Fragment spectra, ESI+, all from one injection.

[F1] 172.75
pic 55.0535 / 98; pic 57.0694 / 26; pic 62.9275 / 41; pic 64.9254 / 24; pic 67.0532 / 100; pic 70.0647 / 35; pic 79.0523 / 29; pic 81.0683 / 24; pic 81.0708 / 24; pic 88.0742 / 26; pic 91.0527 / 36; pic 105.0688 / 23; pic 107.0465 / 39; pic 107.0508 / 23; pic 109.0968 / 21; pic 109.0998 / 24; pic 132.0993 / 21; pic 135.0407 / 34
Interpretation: Unassigned. Elutes at 16.6 min.

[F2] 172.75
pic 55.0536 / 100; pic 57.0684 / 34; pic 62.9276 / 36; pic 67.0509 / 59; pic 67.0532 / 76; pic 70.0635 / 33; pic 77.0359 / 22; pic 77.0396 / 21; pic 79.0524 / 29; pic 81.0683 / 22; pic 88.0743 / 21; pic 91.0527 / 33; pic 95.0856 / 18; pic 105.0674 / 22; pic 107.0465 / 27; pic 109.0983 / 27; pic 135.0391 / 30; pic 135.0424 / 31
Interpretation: Unknown. Elutes at 16.7 min.

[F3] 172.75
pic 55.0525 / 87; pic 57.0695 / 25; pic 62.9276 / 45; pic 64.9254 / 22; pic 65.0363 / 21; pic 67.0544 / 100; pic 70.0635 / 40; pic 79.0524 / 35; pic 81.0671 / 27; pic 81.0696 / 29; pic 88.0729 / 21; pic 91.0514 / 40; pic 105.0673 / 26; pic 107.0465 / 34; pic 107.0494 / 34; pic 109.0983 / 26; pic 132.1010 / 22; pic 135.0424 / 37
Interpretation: Unknown. Elutes at 16.7 min.

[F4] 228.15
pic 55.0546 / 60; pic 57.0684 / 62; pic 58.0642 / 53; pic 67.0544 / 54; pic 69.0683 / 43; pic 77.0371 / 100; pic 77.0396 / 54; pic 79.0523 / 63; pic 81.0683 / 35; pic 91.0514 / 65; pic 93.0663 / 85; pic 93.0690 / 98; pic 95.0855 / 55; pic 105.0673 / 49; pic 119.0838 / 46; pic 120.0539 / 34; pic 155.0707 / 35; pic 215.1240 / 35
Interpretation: By mass alone: 95.0855 C7H11+, 67.0544 C5H7+, 55.0546 C4H7+. Elutes at 16.6 min.

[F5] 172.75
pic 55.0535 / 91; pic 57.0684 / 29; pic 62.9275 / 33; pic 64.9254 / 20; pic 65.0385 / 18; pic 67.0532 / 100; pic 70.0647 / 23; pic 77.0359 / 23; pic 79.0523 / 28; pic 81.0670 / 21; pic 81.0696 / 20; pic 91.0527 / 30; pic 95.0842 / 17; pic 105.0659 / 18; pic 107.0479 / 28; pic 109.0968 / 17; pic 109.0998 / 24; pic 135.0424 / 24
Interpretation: No annotation. Elutes at 16.6 min.

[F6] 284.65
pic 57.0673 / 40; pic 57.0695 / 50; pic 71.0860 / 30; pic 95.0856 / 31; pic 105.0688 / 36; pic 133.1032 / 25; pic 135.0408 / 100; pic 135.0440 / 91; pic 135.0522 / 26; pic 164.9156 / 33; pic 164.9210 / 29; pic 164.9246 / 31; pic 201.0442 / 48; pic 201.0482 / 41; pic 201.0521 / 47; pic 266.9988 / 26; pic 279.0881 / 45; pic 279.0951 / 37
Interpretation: By mass alone: 71.0860 C5H11+, 57.0695 C4H9+. Elutes at 16.7 min.

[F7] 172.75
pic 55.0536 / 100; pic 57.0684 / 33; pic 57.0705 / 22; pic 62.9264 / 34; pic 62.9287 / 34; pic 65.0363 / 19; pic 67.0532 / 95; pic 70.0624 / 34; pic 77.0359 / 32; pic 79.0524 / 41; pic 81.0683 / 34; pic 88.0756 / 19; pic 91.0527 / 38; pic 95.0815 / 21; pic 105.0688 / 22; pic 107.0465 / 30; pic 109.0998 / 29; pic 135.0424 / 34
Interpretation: Unknown. Elutes at 16.7 min.

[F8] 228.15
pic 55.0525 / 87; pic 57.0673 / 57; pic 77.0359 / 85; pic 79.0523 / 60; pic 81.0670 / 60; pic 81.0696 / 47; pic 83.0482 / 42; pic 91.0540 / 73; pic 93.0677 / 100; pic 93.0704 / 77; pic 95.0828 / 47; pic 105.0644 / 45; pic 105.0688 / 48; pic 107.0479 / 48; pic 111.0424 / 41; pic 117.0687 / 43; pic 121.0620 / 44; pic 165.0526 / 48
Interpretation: By mass alone: 93.0704 C7H9+, 91.0540 C7H7+, 81.0696 C6H9+. Often a marker: 91.0540 (benzyl or tropylium); isomers are possible. Elutes at 16.6 min.

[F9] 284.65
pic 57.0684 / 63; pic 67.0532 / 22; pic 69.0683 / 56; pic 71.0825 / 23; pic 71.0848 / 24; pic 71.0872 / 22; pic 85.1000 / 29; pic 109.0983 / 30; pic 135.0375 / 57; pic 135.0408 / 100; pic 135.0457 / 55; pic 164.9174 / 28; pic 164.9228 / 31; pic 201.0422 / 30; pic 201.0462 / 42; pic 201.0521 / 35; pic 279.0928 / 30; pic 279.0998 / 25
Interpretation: No confident match or formula. Elutes at 16.7 min.

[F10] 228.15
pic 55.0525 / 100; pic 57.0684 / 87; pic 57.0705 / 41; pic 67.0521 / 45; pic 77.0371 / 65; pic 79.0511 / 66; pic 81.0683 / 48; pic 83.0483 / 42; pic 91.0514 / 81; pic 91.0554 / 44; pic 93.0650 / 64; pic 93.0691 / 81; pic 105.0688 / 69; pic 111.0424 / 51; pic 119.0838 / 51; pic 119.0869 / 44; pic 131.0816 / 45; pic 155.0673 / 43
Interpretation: No confident match or formula. Elutes at 16.7 min.

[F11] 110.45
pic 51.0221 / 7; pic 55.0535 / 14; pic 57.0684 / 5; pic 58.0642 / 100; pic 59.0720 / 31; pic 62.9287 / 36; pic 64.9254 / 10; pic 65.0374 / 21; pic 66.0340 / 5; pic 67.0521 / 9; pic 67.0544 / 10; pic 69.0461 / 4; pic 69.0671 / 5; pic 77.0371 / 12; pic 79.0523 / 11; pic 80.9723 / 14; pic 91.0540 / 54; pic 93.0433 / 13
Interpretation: No annotation. Elutes at 16.6 min.

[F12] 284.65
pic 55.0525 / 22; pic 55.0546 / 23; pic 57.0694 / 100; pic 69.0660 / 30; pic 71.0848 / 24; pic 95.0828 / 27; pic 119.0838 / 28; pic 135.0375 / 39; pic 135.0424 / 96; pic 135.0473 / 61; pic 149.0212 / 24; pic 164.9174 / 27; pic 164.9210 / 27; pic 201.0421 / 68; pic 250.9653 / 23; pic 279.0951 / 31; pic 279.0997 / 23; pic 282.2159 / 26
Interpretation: By mass alone: 57.0694 C4H9+, 55.0546 C4H7+. Elutes at 16.6 min.

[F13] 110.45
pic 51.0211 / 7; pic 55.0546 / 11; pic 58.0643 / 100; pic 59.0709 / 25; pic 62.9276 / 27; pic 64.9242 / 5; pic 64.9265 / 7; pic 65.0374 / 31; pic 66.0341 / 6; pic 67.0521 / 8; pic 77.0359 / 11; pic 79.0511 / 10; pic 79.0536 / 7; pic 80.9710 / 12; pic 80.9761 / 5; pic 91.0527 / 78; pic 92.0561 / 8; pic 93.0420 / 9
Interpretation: Unassigned. Elutes at 16.7 min.

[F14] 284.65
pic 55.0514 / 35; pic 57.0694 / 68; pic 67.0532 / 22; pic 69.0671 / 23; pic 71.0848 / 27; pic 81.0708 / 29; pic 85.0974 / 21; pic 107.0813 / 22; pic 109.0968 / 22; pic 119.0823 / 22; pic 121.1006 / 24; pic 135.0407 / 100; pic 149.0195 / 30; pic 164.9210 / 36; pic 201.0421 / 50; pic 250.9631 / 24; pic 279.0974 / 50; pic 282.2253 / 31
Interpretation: By mass alone: 57.0694 C4H9+. Elutes at 16.6 min.

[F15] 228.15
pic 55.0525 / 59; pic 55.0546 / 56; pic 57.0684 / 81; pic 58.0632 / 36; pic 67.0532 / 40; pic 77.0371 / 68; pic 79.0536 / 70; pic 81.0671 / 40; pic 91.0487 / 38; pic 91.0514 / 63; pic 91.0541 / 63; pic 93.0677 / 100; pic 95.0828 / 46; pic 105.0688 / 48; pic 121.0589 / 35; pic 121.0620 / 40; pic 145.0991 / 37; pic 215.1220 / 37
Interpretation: By mass alone: 91.0541 C7H7+, 55.0546 C4H7+. Often a marker: 91.0541 (benzyl or tropylium); isomers are possible. Elutes at 16.7 min.

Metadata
Organism listed for the study: Water
Study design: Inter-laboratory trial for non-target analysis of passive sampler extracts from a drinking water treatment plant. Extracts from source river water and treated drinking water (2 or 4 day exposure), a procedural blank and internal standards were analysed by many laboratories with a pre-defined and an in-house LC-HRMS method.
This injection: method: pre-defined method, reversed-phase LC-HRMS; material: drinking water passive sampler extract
